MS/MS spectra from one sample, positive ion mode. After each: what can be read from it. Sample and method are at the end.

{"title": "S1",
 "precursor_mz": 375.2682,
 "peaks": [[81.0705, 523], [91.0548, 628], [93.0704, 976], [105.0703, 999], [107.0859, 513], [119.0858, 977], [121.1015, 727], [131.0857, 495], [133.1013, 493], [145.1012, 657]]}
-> Best ion formula, uncertain: C27H35O+. (p = 0.74). Collision energy 27.5.
Peak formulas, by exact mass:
  81.0705 C6H9+
  91.0548 C7H7+
  93.0704 C7H9+
  105.0703 C8H9+
  107.0859 C8H11+
  119.0858 C9H11+
  121.1015 C9H13+
  131.0857 C10H11+
  133.1013 C10H13+
  145.1012 C11H13+
Chance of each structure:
  3-hydroxy-10'-apo-alpha-carotenal, CC(C=CC=O)=CC=CC=C(C)C=CC=C(C)C=CC1C(C)=CC(O)CC1(C)C as [M+H-H2O]+ (13%)
  CC(C=CC=O)=CC=CC=C(C)C=CC=C(C)C=CC1C(C)=CC=CC1(C)C as [M+H]+ (in silico) (9%)
  none of these (78%)

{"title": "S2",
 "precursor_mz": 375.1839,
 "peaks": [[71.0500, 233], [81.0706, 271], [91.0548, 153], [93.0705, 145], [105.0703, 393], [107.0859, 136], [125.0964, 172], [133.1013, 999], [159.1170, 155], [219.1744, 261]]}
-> By mass alone: 159.1170 C12H15+, 133.1013 C10H13+, 125.0964 C8H13O+, 107.0859 C8H11+, 105.0703 C8H9+, 93.0705 C7H9+, 91.0548 C7H7+, 81.0706 C6H9+. Tentative formulas, best first: C21H28ClN2O2+, score 0.15. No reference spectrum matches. Collision energy 27.5.

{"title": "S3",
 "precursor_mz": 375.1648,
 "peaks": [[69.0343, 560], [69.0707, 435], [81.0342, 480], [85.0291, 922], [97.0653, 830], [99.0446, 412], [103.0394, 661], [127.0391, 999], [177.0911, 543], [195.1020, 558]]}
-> Neutral losses: C6H12O6 to 195.1020. By mass alone: 127.0391 C6H7O3+, 103.0394 C4H7O3+, 99.0446 C5H7O2+, 97.0653 C6H9O+, 85.0291 C4H5O2+, 81.0342 C5H5O+. No confident formula. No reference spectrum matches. Collision energy 27.5.

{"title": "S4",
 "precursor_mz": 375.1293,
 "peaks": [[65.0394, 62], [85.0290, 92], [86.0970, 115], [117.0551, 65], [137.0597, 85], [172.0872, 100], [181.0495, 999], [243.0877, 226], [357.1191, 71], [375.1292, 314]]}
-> Neutral losses: C5H8O4 to 243.0877. By mass alone: 172.0872 C10H10N3+, 117.0551 C5H9O3+, 86.0970 C5H12N+, 85.0290 C4H5O2+. No confident formula. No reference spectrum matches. Collision energy 27.5.

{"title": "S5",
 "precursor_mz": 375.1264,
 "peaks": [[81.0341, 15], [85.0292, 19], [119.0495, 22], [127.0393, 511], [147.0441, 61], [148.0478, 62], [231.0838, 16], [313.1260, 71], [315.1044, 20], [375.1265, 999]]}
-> Best ion formula, uncertain: C14H24NaO10+. This spectrum alone may not be enough to confirm it. (p = 0.66). Collision energy 27.5.
Peak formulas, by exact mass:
  119.0495 C8H7O+
  127.0393 C6H7O3+
  147.0441 C9H7O2+
  313.1260 C13H22NaO7+ loss of CH2O3
  375.1265 C14H24NaO10+ (precursor)

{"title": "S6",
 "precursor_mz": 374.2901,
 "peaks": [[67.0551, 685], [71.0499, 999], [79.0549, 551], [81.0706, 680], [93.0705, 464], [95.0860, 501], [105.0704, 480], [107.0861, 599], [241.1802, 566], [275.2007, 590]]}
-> C20H40NO5+; most likely C20H36O5 as [M+NH4]+. No structure assigned. (p = 0.83). Collision energy 27.5.
Peak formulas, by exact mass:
  67.0551 C5H7+
  71.0499 C4H7O+
  79.0549 C6H7+
  81.0706 C6H9+
  93.0705 C7H9+
  95.0860 C7H11+
  105.0704 C8H9+
  107.0861 C8H11+
  241.1802 C14H25O3+ loss of C6H15NO2
  275.2007 C18H27O2+ loss of C2H13NO3

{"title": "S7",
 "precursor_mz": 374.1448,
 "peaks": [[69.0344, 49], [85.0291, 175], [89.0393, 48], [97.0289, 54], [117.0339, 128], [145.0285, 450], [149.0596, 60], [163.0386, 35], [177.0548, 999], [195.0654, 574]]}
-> [M+NH4]+ of C16H20O9; a weak lead is COc1cc(C=CC(=O)O)ccc1OC1OC(CO)C(O)C(O)C1O or something close to it. (p = 0.61). Collision energy 27.5.
Peak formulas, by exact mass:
  69.0344 C4H5O+
  85.0291 C4H5O2+
  89.0393 C7H5+
  97.0289 C5H5O2+
  117.0339 C8H5O+
  145.0285 C9H5O2+
  149.0596 C9H9O2+
  177.0548 C10H9O3+ loss of C6H15NO6
  195.0654 C10H11O4+ loss of C6H13NO5
Chance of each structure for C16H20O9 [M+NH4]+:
  COc1cc(C=CC(=O)O)ccc1OC1OC(CO)C(O)C(O)C1O (61%)
  Feruloyl Hexoside, COc1cc(C=CC(=O)OC2OC(CO)C(O)C(O)C2O)ccc1O (12%)
  none of these (27%)

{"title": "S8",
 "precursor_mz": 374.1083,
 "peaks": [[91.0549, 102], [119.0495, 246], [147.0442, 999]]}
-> [M+NH4]+ of C15H16O10; probably Coumaroyl + C6H9O8, O=C(C=Cc1ccc(O)cc1)OC(C(=O)O)C(O)C(O)C(O)C(=O)O or a near isomer. (p = 0.76). Collision energy 27.5.
Peak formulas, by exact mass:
  91.0549 C7H7+
  119.0495 C8H7O+
  147.0442 C9H7O2+
Chance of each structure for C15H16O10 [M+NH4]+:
  Coumaroyl + C6H9O8, O=C(C=Cc1ccc(O)cc1)OC(C(=O)O)C(O)C(O)C(O)C(=O)O (45%)
  O=C(C=Cc1ccc(OC(=O)C(O)CO)cc1)OOC(=O)C(O)CO (3%)
  none of these (52%)

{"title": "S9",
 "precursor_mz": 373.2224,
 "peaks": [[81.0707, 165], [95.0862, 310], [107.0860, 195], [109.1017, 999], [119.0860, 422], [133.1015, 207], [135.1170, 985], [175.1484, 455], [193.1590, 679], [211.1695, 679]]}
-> C19H33O7+; most likely C19H32O7 as [M+H]+. No structure assigned. Likely class: Fatty Acyls. (p = 0.97). Collision energy 27.5.
Peak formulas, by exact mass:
  81.0707 C6H9+
  95.0862 C7H11+
  107.0860 C8H11+
  109.1017 C8H13+
  119.0860 C9H11+
  133.1015 C10H13+
  135.1170 C10H15+
  175.1484 C13H19+ loss of C6H14O7
  193.1590 C13H21O+ loss of C6H12O6
  211.1695 C13H23O2+ loss of C6H10O5
Chance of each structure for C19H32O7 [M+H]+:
  CC1=CC(=O)CC(C)(C)C1CCC(C)OC1OC(CO)C(O)C(O)C1O (12%)
  none of these (88%)

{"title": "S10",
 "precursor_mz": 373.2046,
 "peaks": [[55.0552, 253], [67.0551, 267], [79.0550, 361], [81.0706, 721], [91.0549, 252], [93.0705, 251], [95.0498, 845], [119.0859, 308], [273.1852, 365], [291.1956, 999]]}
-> Best ion formula, uncertain: C19H33O5S+. (p = 0.83). Collision energy 27.5.
Peak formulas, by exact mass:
  55.0552 C4H7+
  67.0551 C5H7+
  79.0550 C6H7+
  81.0706 C6H9+
  91.0549 C7H7+
  93.0705 C7H9+
  95.0498 C6H7O+
  119.0859 C9H11+
  273.1852 C18H25O2+ loss of CH8O3S
  291.1956 C18H27O3+ loss of CH6O2S

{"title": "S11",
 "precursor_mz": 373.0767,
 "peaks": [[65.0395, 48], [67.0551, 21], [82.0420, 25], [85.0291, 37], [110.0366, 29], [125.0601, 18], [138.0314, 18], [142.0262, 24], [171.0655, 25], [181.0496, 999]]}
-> Best ion formula, uncertain: C15H17O11+. (p = 0.51). Collision energy 27.5.
Peak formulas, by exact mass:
  65.0395 C5H5+
  181.0496 C9H9O4+ loss of C6H8O7

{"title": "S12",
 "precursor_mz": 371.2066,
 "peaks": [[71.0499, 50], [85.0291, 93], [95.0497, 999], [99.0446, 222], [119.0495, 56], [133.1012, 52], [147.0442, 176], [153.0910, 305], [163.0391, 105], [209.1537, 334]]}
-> C19H31O7+; most likely C19H30O7 as [M+H]+. No structure assigned. (p = 0.84). Collision energy 27.5.
Peak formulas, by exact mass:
  71.0499 C4H7O+
  85.0291 C4H5O2+
  95.0497 C6H7O+
  99.0446 C5H7O2+
  119.0495 C8H7O+
  133.1012 C10H13+
  147.0442 C9H7O2+
  153.0910 C9H13O2+
  163.0391 C9H7O3+
  209.1537 C13H21O2+ loss of C6H10O5

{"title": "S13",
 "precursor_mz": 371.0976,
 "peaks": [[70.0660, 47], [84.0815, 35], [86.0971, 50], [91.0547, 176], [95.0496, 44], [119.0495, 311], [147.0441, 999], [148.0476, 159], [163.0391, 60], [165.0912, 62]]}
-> C16H19O10+; most likely C16H18O10 as [M+H]+. No structure assigned. (p = 0.76). Collision energy 27.5.
Peak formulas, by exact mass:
  91.0547 C7H7+
  95.0496 C6H7O+
  119.0495 C8H7O+
  147.0441 C9H7O2+
  163.0391 C9H7O3+
  165.0912 C10H13O2+

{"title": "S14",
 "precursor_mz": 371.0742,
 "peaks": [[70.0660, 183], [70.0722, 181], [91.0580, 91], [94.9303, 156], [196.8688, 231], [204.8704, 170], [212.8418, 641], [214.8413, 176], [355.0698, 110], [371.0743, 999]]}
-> No confident formula. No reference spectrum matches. Collision energy 27.5.

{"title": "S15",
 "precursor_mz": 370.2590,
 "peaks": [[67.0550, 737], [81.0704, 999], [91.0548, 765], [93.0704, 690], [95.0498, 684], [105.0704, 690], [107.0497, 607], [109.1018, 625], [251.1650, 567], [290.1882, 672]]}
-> C20H36NO5+; most likely C20H32O5 as [M+NH4]+. No structure assigned. (p = 0.76). Collision energy 27.5.
Peak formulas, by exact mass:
  67.0550 C5H7+
  81.0704 C6H9+
  91.0548 C7H7+
  93.0704 C7H9+
  95.0498 C6H7O+
  105.0704 C8H9+
  107.0497 C7H7O+
  109.1018 C8H13+
  251.1650 C15H23O3+ loss of C5H13NO2
  290.1882 C18H26O3+•

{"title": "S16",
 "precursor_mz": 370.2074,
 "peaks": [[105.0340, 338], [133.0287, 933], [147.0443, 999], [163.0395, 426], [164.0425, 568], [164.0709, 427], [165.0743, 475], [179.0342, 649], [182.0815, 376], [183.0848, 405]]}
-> No confident formula. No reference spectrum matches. Collision energy 27.5.

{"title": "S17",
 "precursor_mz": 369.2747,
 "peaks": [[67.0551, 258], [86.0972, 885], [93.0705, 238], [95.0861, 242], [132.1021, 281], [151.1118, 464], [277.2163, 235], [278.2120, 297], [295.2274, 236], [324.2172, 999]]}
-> Best ion formula, uncertain: C20H37N2O4+. (p = 0.50). Collision energy 27.5.
Peak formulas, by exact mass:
  67.0551 C5H7+
  86.0972 C5H12N+
  93.0705 C7H9+
  95.0861 C7H11+
  132.1021 C6H14NO2+
  151.1118 C10H15O+
  277.2163 C18H29O2+ loss of C2H8N2O2
  278.2120 C17H28NO2+ loss of C3H9NO2
  295.2274 C18H31O3+ loss of C2H6N2O
  324.2172 C18H30NO4+ loss of C2H7N

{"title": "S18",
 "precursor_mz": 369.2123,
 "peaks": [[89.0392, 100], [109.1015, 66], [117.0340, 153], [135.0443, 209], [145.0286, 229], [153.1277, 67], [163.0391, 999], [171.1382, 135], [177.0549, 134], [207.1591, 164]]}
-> Neutral losses: C6H10O5 to 207.1591. By mass alone: 171.1382 C10H19O2+, 153.1277 C10H17O+, 109.1015 C8H13+, 89.0392 C7H5+. No confident formula. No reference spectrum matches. Collision energy 27.5.

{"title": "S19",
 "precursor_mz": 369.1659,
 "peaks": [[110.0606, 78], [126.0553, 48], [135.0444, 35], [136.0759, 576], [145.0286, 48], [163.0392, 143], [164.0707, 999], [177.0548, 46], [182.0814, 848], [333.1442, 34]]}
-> Tentative formulas, best first: C17H25N2O7+, score 0.73. Top candidate: [M+H]+ of C17H24N2O7. If C17H25N2O7+: peaks explained: 182.0814 C9H12NO3+, 177.0548 C10H9O3+, 164.0707 C9H10NO2+, 163.0392 C9H7O3+, 145.0286 C9H5O2+, 136.0759 C8H10NO+, 126.0553 C6H8NO2+, 110.0606 C6H8NO+. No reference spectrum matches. Collision energy 27.5.

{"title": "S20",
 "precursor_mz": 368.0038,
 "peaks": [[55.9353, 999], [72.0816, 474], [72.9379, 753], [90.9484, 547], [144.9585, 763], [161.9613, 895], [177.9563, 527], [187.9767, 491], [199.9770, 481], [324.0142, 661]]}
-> Reads as inorganic or metal-containing ion. (p = 0.80). Collision energy 27.5.

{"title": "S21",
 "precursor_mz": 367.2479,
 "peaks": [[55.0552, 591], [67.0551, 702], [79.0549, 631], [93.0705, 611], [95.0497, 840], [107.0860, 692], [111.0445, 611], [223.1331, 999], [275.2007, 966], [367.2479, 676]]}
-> By mass alone: 111.0445 C6H7O2+, 107.0860 C8H11+, 95.0497 C6H7O+, 93.0705 C7H9+, 79.0549 C6H7+. No confident formula. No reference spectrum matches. Collision energy 27.5.

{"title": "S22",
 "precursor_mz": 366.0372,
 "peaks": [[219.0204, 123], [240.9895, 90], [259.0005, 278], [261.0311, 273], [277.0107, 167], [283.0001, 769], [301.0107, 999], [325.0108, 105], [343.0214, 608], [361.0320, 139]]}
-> Reads as metal adduct ion. (p = 0.53). Collision energy 27.5.

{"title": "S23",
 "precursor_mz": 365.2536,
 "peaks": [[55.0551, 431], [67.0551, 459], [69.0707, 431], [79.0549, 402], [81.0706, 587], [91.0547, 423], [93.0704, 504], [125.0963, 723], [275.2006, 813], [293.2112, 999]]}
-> By mass alone: 125.0963 C8H13O+, 93.0704 C7H9+, 91.0547 C7H7+, 81.0706 C6H9+, 79.0549 C6H7+. No confident formula. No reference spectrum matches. Collision energy 27.5.

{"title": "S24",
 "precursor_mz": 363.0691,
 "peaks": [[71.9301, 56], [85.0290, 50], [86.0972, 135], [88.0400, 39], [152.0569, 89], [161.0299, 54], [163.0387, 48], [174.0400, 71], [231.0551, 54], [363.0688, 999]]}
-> By mass alone: 174.0400 C6H8NO5+, 88.0400 C3H6NO2+, 85.0290 C4H5O2+. No confident formula. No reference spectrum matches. Collision energy 27.5.

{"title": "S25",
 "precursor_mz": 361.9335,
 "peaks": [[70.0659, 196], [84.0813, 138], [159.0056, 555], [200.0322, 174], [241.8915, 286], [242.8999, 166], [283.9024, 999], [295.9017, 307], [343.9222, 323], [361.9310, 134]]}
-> By mass alone: 84.0813 C5H10N+. No confident formula. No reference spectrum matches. Collision energy 27.5.

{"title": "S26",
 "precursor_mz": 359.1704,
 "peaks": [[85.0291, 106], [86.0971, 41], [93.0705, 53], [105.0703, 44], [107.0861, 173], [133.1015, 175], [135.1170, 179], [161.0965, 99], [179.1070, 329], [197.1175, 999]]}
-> [M+H]+ of C17H26O8; a weak lead is CC1(C)CC(OC2OC(CO)C(O)C(O)C2O)CC2(C)OC(=O)C=C12 or something close to it. (p = 0.61). Collision energy 27.5.
Peak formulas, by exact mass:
  85.0291 C4H5O2+
  93.0705 C7H9+
  105.0703 C8H9+
  107.0861 C8H11+
  133.1015 C10H13+
  135.1170 C10H15+
  161.0965 C11H13O+ loss of C6H14O7
  179.1070 C11H15O2+ loss of C6H12O6
  197.1175 C11H17O3+ loss of C6H10O5
Chance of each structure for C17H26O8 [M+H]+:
  CC1(C)CC(OC2OC(CO)C(O)C(O)C2O)CC2(C)OC(=O)C=C12 (61%)
  none of these (39%)

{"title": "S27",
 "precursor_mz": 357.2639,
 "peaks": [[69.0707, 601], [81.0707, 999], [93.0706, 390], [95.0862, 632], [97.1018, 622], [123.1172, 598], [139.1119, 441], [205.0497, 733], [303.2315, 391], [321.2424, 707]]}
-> Neutral losses: 2 H2O to 321.2424. By mass alone: 139.1119 C9H15O+, 123.1172 C9H15+, 97.1018 C7H13+, 95.0862 C7H11+, 93.0706 C7H9+. No confident formula. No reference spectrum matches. Collision energy 27.5.

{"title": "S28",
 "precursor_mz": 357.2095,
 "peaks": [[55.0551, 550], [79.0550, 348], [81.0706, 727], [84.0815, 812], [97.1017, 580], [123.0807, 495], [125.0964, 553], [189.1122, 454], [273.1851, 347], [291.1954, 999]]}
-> By mass alone: 125.0964 C8H13O+, 123.0807 C8H11O+, 97.1017 C7H13+, 84.0815 C5H10N+, 81.0706 C6H9+, 79.0550 C6H7+. No confident formula. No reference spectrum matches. Collision energy 27.5.

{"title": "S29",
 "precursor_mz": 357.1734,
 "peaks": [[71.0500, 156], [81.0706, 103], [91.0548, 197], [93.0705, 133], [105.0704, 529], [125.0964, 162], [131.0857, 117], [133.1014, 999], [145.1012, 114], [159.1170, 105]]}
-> Tentative formulas, best first: C18H29O5S+, score 0.78. If C18H29O5S+: fragments: 159.1170 C12H15+, 145.1012 C11H13+, 133.1014 C10H13+, 131.0857 C10H11+, 125.0964 C8H13O+, 105.0704 C8H9+, 93.0705 C7H9+, 91.0548 C7H7+, 81.0706 C6H9+, 71.0500 C4H7O+. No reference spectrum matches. Collision energy 27.5.

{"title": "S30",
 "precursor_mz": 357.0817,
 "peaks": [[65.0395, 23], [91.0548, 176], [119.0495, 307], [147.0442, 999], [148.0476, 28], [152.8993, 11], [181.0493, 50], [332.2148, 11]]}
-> Likely Coumaroyl + C6H9O8, O=C(C=Cc1ccc(O)cc1)OC(C(=O)O)C(O)C(O)C(O)C(=O)O (C15H16O10, [M+H]+). (p = 0.80). Collision energy 27.5.
Peak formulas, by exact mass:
  91.0548 C7H7+ benzyl/tropylium
  119.0495 C8H7O+ from *C=Cc1ccc(O)cc1
  147.0442 C9H7O2+ coumaroyl acylium
  181.0493 C9H9O4+ loss of C6H8O6
Chance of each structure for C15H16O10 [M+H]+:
  Coumaroyl + C6H9O8, O=C(C=Cc1ccc(O)cc1)OC(C(=O)O)C(O)C(O)C(O)C(=O)O (80%)
  none of these (20%)

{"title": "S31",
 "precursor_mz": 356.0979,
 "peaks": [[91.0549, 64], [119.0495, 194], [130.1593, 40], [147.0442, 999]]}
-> C15H18NO9+; most likely C15H14O9 as [M+NH4]+. No structure assigned. (p = 0.85). Collision energy 27.5.
Peak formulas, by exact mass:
  91.0549 C7H7+
  119.0495 C8H7O+
  147.0442 C9H7O2+
Chance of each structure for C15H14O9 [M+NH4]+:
  2-O-acetyl-trans-coutaric acid, CC(=O)OC(C(=O)O)C(OC(=O)C=Cc1ccc(O)cc1)C(=O)O (10%)
  O=C(O)CC(C(=O)O)C(OC(=O)C=Cc1ccc(O)cc1)C(=O)O (9%)
  O=C(O)CC(CC(=O)O)(OC(=O)C=Cc1ccc(O)cc1)C(=O)O (in silico) (5%)
  none of these (76%)

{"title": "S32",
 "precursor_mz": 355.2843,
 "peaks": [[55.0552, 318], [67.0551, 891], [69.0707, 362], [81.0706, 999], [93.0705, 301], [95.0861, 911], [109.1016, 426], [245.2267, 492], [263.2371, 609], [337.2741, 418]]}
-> C21H39O4+; most likely C21H38O4 as [M+H]+. No structure assigned. (p = 0.97). Collision energy 27.5.
Peak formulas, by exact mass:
  55.0552 C4H7+
  67.0551 C5H7+
  69.0707 C5H9+
  81.0706 C6H9+
  93.0705 C7H9+
  95.0861 C7H11+
  109.1016 C8H13+
  245.2267 C18H29+ loss of C3H10O4
  263.2371 C18H31O+ loss of C3H8O3
  337.2741 C21H37O3+ loss of H2O

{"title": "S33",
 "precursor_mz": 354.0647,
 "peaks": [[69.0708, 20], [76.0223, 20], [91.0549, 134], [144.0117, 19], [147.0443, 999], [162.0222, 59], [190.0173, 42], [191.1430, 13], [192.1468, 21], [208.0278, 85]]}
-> Tentative formulas, best first: C15H16NO7S+, score 0.83. If C15H16NO7S+: fragment formulas: 208.0278 C6H10NO5S+, 190.0173 C6H8NO4S+, 162.0222 C5H8NO3S+, 147.0443 C9H7O2+, 91.0549 C7H7+. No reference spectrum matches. Collision energy 27.5.

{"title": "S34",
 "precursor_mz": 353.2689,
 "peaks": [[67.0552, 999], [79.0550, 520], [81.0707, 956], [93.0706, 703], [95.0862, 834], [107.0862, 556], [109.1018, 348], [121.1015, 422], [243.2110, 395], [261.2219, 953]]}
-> A weak lead: MG 18:3, C21H36O4, [M+H]+. (p = 0.57). Collision energy 27.5.
Peak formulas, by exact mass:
  67.0552 C5H7+
  79.0550 C6H7+
  81.0707 C6H9+
  93.0706 C7H9+
  95.0862 C7H11+
  107.0862 C8H11+
  109.1018 C8H13+
  121.1015 C9H13+
  243.2110 C18H27+ loss of C3H10O4
  261.2219 C18H29O+ loss of C3H8O3

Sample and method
Species named by the depositors: Begonia cucullata
MS platform: Q Exactive
Data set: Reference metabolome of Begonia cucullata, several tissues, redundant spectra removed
